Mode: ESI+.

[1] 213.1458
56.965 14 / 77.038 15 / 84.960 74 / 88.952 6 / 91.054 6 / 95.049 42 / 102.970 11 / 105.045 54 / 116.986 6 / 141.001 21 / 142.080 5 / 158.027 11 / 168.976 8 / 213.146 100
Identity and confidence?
Not annotated. tR 7.5 min. Collision energy 60.

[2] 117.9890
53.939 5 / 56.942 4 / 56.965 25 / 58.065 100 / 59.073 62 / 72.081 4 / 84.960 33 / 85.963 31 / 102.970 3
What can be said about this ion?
Reads as inorganic or metal-containing ion. Estimated probability 0.80. The spectrum may be mixed. tR 7.9 min. Collision energy 60.

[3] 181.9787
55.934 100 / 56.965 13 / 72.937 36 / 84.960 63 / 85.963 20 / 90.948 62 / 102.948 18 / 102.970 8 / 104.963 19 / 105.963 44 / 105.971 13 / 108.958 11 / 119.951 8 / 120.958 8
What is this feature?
Reads as inorganic or metal-containing ion. Estimated probability 0.80. The spectrum may be mixed. tR 8.1 min. Collision energy 60.

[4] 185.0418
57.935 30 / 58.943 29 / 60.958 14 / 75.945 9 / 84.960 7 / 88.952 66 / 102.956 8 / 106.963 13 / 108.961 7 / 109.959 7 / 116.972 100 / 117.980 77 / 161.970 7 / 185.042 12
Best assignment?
Reads as inorganic or metal-containing ion. Estimated probability 0.80. The spectrum may be mixed. tR 8.2 min. Collision energy 60.

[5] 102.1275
56.050 1 / 56.965 5 / 57.070 5 = C4H9+ (C2H7N lost) / 58.065 13 = C3H8N+ (C3H8 lost) / 61.028 2 / 70.980 2 / 72.081 3 = C4H10N+ (C2H6 lost) / 74.060 3 / 74.096 20 = C4H12N+ (C2H4 lost) / 80.883 1 / 84.960 6 / 88.991 1 / 102.128 100 = precursor
Annotation?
Likely Triethylamine, CCN(CC)CC (C6H15N, [M+H]+). Likely class: Organonitrogen compounds. Estimated probability 0.73. tR 8.2 min. Collision energy 60.
Possible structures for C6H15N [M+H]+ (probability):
- 73% Triethylamine, CCN(CC)CC
- 27% none of these

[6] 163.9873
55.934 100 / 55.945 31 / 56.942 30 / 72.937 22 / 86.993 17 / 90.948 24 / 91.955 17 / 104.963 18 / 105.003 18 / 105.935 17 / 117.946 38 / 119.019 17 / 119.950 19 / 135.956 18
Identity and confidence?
Reads as inorganic or metal-containing ion. Estimated probability 0.80. The spectrum may be mixed. tR 8.3 min. Collision energy 60.

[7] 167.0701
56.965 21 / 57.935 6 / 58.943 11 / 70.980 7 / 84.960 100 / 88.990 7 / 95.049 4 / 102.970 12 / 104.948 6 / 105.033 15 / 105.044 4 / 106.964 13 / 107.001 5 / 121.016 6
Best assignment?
Tentative composition C9H11O3+. The call may need more than this one scan. Much of the strong signal is not assigned to this ion. The spectrum may be mixed. tR 8.6 min. Collision energy 60.

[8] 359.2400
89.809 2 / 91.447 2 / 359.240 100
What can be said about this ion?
Composition C17H36NaO6+; not identified further. Another ion of the same compound would help confirm this. tR 9.0 min. Collision energy 60.

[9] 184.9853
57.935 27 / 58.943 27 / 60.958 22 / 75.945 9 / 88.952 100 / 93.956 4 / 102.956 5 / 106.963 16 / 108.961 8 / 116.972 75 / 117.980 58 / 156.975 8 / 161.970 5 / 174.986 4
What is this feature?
Reads as inorganic or metal-containing ion. Estimated probability 0.65. The spectrum may be mixed. tR 9.2 min. Collision energy 60.

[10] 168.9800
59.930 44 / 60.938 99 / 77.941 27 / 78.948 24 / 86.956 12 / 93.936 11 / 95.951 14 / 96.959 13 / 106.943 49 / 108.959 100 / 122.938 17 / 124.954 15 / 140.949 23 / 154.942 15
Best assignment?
Reads as inorganic or metal-containing ion. Estimated probability 0.80. The spectrum may be mixed. tR 9.3 min. Collision energy 60.

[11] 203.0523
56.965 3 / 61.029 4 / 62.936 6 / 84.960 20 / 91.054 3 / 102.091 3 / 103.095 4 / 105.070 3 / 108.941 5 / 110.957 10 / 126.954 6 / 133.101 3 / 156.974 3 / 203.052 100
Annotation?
Reads as inorganic or metal-containing ion. This scan alone may not settle the call. Estimated probability 0.78. tR 9.5 min. Collision energy 60.

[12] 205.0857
57.070 5 = C4H9+ (piece *CCCC) / 65.038 36 = C5H5+ (C7H8O3 lost) / 93.033 5 = C6H5O+ (C6H8O2 lost) / 111.044 4 / 121.028 24 = C7H5O2+ (piece *c1ccccc1C(=O)O) / 121.039 15 / 149.023 100 = C8H5O3+ (piece *C(=O)c1ccccc1C(=O)O)
Annotation?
Likely Monobutyl phthalate, CCCCOC(=O)c1ccccc1C(=O)O (C12H14O4, [M+H-H2O]+). Estimated probability 0.70. tR 9.6 min. Collision energy 60.
Possible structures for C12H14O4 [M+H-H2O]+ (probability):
- 70% Monobutyl phthalate, CCCCOC(=O)c1ccccc1C(=O)O
- 30% none of these

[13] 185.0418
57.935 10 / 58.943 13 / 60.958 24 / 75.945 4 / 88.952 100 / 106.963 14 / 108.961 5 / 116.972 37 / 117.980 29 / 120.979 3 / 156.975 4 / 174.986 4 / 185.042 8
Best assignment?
Reads as inorganic or metal-containing ion. Estimated probability 0.80. The spectrum may be mixed. tR 9.9 min. Collision energy 60.

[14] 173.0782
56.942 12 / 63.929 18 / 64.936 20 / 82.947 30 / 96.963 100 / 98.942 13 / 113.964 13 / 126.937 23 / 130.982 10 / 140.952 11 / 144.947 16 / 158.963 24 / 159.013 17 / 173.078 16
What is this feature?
Reads as inorganic or metal-containing ion. Estimated probability 0.80. The spectrum may be mixed. tR 10.1 min. Collision energy 60.

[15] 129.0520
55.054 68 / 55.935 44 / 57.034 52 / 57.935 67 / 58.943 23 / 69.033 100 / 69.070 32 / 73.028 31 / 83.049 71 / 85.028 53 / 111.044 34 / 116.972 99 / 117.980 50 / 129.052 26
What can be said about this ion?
Tentative composition C4H10NaO3+. The call may need more than this one scan. tR 10.2 min. Collision energy 60.

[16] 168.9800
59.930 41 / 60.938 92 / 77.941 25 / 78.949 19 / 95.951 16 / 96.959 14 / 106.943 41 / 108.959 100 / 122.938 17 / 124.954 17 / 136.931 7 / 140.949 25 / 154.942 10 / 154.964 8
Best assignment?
Reads as inorganic or metal-containing ion. Estimated probability 0.80. tR 10.2 min. Collision energy 60.

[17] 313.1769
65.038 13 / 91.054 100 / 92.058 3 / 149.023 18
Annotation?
Candidate ion formulas, none certain: C13H30O6P+, score 0.56; C18H26NaO3+, score 0.12. The first would be C13H29O6P as [M+H]+. If C13H30O6P+: peaks explained: 91.054 C7H7+, 65.038 C5H5+. tR 10.4 min. Collision energy 60.

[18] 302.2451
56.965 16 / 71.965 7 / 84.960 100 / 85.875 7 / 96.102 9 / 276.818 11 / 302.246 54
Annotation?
Composition C18H33NNaO+; not identified further. Another ion of the same compound would help confirm this. Much of the strong signal is not assigned to this ion. tR 10.5 min. Collision energy 60.

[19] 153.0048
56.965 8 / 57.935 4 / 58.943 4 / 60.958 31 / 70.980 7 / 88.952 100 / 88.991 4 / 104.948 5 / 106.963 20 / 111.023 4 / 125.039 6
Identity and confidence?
Reads as inorganic or metal-containing ion. Estimated probability 0.80. tR 10.5 min. Collision energy 60.

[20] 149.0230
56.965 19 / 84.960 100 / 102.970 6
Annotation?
Composition C8H5O3+; not identified further. May be an in-source fragment. Much of the strong signal is not assigned to this ion. The spectrum may be mixed. tR 11.6 min. Collision energy 60.

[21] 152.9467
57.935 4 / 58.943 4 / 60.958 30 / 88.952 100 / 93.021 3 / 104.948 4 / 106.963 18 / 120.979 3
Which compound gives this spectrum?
Reads as inorganic or metal-containing ion. Estimated probability 0.80. The spectrum may be mixed. tR 11.6 min. Collision energy 60.

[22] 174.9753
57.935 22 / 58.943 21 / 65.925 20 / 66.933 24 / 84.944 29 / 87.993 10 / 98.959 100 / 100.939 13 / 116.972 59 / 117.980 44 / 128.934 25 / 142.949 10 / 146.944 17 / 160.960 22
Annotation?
Reads as inorganic or metal-containing ion. Estimated probability 0.80. tR 11.7 min. Collision energy 60.

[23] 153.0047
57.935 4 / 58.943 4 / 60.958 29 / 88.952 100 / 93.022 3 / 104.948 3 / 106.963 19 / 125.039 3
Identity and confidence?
Reads as inorganic or metal-containing ion. Estimated probability 0.80. The spectrum may be mixed. tR 11.8 min. Collision energy 60.

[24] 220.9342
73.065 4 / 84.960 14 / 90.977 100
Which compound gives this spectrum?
Reads as inorganic or metal-containing ion. Estimated probability 0.80. tR 11.8 min. Collision energy 60.

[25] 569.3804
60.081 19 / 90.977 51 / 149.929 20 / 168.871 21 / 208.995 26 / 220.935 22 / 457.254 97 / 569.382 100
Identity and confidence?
Composition C33H54NaO6+; not identified further. This scan alone may not settle the call. tR 12.1 min. Collision energy 60.

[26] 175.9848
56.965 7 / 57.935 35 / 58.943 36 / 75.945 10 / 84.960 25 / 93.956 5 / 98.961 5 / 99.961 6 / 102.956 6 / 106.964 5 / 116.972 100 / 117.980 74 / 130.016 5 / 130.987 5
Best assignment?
Reads as inorganic or metal-containing ion. Estimated probability 0.80. tR 12.5 min. Collision energy 60.

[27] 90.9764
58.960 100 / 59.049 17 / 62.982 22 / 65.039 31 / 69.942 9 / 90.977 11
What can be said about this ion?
Mass differences fit CO to 62.982. tR 13.1 min. Collision energy 60.

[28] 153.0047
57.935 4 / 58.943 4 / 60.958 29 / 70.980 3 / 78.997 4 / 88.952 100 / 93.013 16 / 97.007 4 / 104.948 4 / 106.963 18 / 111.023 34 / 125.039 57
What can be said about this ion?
Reads as inorganic or metal-containing ion. This scan alone may not settle the call. Estimated probability 0.78. The spectrum may be mixed. tR 13.2 min. Collision energy 60.

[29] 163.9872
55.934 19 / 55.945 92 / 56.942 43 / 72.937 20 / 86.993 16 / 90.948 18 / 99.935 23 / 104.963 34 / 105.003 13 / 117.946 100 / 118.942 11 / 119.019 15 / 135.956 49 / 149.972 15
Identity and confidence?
Reads as inorganic or metal-containing ion. Estimated probability 0.80. tR 13.2 min. Collision energy 60.

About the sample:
Instrument: Thermo Q Exactive Orbitrap
Study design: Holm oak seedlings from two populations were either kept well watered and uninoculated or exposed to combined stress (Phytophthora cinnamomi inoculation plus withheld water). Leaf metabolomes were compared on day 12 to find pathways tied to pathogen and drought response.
Sample: method: positive mode; run type: standard; material: cytokinins mix; chromatography: Reversed phase; ACQUITY UPLC BEH C18 (100 x 2.1mm,1.7um)
Dataset: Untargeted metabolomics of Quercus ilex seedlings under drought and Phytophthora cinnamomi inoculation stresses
